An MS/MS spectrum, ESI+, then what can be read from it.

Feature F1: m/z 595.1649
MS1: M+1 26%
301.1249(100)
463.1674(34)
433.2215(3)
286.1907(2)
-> Composition C27H31O15+; not identified further. This scan alone may not settle the call. Observed at 46.3 min. Collision energy 35.

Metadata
Listed for the study as a whole: Petroselinum crispum, blank sample
Mass spectrometer: LTQ-FT (Thermo Fisher Scientific)
Run details: cultivar: Paramount; organism: Petroselinum crispum; treatment: cultivation shelf grown; tissue: root
Title: LC-MS analysis of parsley
